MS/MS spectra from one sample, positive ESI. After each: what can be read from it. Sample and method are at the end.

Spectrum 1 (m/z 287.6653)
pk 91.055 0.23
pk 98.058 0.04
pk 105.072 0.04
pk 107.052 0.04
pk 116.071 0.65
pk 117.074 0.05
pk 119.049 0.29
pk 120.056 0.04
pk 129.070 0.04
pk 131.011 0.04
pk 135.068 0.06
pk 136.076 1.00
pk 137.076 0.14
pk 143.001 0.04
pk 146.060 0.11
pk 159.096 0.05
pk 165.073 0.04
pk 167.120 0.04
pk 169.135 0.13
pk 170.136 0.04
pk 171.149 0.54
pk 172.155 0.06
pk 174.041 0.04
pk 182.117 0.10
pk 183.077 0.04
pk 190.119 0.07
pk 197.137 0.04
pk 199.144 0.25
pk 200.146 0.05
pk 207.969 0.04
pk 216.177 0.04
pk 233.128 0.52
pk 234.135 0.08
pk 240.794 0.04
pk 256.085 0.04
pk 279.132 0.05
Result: Not annotated. RT = 3.1 min

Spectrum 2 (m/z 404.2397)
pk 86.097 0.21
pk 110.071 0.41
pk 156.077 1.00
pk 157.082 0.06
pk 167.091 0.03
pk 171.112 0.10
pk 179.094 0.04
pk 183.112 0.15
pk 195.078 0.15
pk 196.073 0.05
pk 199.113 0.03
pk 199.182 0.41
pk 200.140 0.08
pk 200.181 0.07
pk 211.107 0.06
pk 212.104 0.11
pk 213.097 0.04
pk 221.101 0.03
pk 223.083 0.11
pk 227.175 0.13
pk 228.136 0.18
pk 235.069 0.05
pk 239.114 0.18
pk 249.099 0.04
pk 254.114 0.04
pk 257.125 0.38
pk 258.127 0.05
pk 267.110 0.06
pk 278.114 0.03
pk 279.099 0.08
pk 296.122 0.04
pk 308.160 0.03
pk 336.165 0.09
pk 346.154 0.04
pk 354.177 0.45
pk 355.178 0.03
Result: By mass alone: 156.077 C6H10N3O2+, 86.097 C5H12N+. Commonly read as 86.097 (leucine or isoleucine immonium), though other structures fit. RT = 3.1 min

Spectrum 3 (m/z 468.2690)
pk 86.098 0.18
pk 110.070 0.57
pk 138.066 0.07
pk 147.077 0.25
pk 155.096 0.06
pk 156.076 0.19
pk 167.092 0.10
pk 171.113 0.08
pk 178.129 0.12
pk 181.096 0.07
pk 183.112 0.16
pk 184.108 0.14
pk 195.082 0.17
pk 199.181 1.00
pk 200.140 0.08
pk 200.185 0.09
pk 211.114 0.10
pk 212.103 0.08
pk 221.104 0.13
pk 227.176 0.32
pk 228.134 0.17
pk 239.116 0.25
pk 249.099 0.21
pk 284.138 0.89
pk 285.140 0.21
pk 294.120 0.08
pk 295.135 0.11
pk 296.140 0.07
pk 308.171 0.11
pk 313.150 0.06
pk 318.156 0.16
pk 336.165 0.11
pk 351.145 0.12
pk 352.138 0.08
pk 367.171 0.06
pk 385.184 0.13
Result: By mass alone: 156.076 C6H10N3O2+, 138.066 C6H8N3O+. RT = 3.1 min

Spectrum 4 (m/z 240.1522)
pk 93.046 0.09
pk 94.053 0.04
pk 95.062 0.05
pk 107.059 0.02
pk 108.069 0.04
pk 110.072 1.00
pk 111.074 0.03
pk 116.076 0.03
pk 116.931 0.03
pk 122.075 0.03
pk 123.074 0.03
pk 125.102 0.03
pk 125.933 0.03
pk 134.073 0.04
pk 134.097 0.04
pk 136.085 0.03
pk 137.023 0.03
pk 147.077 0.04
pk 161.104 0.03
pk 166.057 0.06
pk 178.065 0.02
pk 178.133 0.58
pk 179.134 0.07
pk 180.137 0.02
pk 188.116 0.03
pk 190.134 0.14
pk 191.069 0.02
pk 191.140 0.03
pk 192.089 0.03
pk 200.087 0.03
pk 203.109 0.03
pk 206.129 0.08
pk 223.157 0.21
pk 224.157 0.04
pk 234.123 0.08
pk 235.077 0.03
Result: Ranked ion formulas (unconfirmed): C12H22N3S+ (score 0.14, explains 45%). RT = 3.1 min

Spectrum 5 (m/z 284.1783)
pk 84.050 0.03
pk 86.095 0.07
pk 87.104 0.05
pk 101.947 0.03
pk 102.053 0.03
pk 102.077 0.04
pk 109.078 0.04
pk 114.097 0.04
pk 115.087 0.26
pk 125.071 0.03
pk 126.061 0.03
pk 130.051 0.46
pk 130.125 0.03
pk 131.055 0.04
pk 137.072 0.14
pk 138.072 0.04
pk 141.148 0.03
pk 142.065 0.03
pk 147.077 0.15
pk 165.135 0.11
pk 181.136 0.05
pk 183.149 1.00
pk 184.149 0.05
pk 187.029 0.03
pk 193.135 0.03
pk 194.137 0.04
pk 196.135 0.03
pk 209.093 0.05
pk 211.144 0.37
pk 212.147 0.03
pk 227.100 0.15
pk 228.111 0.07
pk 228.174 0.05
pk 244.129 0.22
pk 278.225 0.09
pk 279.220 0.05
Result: By mass alone: 115.087 C5H11N2O+. RT = 3.1 min

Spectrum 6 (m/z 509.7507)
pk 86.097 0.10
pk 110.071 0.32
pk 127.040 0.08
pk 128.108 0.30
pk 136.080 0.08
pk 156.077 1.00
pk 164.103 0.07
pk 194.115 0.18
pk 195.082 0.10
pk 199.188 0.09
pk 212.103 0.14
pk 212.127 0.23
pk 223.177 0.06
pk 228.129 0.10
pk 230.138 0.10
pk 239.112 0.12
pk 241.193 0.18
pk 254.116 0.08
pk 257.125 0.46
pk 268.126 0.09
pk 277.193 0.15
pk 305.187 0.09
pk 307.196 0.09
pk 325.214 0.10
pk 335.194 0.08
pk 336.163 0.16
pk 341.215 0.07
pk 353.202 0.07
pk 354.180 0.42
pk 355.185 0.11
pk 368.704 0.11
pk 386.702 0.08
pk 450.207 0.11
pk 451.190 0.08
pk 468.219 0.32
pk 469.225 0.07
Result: By mass alone: 156.077 C6H10N3O2+, 86.097 C5H12N+. RT = 3.2 min

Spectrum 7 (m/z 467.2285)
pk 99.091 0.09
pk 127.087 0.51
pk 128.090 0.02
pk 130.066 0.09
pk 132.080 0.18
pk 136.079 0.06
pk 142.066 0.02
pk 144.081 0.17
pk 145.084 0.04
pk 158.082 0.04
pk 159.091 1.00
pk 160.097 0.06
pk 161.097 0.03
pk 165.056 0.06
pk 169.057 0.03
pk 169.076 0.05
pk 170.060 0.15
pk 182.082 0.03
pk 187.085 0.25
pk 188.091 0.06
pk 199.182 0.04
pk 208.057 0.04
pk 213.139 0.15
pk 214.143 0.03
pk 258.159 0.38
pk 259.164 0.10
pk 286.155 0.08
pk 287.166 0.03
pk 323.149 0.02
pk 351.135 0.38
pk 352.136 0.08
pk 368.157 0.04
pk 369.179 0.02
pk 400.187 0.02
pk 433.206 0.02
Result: [M+H]+ of C25H30N4O5; probably CC(C)C(N)C(=O)NC(Cc1c[nH]c2ccccc12)C(=O)NC(Cc1ccc(O)cc1)C(=O)O or a near isomer. Class: Polypeptides. RT = 3.3 min.
Structure candidates for C25H30N4O5 [M+H]+, most likely first: 74% CC(C)C(N)C(=O)NC(Cc1c[nH]c2ccccc12)C(=O)NC(Cc1ccc(O)cc1)C(=O)O; 26% not listed

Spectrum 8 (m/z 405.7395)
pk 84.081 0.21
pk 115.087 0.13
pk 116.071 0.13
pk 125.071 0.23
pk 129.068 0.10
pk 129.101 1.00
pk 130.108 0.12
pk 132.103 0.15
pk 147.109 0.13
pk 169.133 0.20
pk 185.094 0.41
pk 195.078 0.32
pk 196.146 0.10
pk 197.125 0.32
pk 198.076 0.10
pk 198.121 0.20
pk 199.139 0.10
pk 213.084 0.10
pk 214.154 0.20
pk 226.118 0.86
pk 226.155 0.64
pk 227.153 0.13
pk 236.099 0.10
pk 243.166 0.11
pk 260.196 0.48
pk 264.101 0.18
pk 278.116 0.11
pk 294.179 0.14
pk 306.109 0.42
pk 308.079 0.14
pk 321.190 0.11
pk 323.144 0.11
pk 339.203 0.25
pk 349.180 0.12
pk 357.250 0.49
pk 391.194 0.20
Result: By mass alone: 116.071 C5H10NO2+, 115.087 C5H11N2O+, 84.081 C5H10N+. Commonly read as 84.081 (lysine or pipecolate immonium), though other structures fit. RT = 3.3 min

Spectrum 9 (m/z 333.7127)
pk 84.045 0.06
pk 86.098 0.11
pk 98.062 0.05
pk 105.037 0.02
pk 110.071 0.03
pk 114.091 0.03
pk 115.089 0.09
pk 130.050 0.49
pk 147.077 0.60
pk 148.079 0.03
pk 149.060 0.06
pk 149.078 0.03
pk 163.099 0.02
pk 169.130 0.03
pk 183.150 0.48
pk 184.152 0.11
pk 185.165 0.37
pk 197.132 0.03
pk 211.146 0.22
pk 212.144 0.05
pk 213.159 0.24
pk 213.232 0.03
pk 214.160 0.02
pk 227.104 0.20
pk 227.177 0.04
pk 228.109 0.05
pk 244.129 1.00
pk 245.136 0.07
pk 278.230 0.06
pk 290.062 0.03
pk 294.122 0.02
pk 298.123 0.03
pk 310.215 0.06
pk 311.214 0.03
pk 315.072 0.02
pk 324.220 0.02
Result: By mass alone: 130.050 C5H8NO3+. RT = 3.4 min

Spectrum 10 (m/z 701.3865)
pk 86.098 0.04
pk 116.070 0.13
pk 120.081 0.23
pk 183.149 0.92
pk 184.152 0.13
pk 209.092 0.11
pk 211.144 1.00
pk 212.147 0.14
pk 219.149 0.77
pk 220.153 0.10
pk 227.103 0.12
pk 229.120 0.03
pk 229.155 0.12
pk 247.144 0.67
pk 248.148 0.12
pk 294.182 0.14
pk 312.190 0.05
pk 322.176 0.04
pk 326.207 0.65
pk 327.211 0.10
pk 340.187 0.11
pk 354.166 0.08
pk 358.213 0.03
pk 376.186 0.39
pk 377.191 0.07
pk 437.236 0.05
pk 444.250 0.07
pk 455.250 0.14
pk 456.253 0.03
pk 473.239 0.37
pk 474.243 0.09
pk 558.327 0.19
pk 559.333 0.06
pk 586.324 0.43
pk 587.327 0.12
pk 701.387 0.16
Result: By mass alone: 120.081 C8H10N+, 116.070 C5H10NO2+. Commonly read as 120.081 (phenylalanine immonium), though other structures fit. RT = 3.5 min

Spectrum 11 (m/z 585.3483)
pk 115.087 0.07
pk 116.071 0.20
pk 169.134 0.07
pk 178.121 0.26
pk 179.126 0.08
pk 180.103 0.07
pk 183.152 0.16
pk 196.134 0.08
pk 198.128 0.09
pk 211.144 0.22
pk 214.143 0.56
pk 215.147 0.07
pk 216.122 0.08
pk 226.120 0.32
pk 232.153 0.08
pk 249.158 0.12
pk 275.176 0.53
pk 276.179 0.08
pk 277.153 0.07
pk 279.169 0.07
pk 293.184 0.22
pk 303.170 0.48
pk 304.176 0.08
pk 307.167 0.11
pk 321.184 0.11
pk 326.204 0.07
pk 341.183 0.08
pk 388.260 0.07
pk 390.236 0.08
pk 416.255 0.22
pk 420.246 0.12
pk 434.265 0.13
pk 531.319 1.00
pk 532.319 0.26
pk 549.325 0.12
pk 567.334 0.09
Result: Losses from the precursor: 3 H2O to 531.319. By mass alone: 116.071 C5H10NO2+, 115.087 C5H11N2O+. RT = 3.5 min

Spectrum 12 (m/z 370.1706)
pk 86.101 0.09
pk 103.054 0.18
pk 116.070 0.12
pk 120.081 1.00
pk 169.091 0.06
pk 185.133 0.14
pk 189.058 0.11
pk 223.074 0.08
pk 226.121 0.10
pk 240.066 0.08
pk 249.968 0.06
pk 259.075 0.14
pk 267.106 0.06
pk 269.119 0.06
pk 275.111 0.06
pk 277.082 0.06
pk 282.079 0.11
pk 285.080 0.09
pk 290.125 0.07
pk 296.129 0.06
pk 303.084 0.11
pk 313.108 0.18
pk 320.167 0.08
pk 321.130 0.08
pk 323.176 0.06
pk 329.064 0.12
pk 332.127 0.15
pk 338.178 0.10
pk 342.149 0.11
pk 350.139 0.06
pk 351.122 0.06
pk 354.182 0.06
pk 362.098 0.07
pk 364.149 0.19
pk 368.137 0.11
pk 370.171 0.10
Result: By mass alone: 120.081 C8H10N+, 116.070 C5H10NO2+, 103.054 C8H7+. Commonly read as 120.081 (phenylalanine immonium), though other structures fit. Ranked ion formulas (unconfirmed): C14H28NO10+ (score 0.15, explains 41%). RT = 3.6 min

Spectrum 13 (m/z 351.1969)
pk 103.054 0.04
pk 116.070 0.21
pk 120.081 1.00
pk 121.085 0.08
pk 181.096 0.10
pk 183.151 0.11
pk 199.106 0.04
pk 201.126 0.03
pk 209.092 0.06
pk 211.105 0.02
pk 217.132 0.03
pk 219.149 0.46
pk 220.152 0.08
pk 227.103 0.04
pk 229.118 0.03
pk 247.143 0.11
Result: By mass alone: 120.081 C8H10N+, 116.070 C5H10NO2+. Commonly read as 120.081 (phenylalanine immonium), though other structures fit. RT = 3.6 min

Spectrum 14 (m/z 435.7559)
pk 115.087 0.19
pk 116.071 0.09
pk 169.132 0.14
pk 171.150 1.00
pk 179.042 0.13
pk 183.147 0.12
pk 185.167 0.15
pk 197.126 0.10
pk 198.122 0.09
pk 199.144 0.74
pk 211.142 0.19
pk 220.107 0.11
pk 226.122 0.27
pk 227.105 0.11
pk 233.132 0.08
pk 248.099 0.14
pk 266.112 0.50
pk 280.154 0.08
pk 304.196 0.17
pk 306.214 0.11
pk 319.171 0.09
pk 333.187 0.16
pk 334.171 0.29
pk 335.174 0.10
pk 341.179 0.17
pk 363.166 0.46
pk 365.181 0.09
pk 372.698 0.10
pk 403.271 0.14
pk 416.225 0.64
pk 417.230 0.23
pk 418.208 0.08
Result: By mass alone: 171.150 C9H19N2O+, 116.071 C5H10NO2+, 115.087 C5H11N2O+. RT = 3.6 min

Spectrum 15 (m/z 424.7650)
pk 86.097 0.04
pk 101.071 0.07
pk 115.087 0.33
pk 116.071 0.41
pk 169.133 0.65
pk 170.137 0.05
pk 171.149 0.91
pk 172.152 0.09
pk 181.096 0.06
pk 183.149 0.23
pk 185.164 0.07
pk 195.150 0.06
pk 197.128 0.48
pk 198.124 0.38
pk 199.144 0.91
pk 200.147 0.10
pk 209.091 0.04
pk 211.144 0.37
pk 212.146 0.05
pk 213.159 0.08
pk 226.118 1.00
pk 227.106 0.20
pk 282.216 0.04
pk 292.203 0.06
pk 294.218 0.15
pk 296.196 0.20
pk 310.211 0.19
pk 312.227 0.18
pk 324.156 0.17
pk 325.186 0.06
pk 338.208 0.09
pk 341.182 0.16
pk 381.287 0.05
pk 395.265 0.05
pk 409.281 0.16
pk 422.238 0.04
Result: By mass alone: 116.071 C5H10NO2+, 115.087 C5H11N2O+, 101.071 C4H9N2O+. RT = 3.7 min

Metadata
Source: Homo sapiens
MS platform: maXis
Study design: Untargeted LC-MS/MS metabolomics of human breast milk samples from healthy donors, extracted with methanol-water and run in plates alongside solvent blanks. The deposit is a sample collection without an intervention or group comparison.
Clinical group: healthy
Method: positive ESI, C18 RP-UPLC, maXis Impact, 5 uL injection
Extract: methanol-water (4:1)
Material: breast milk
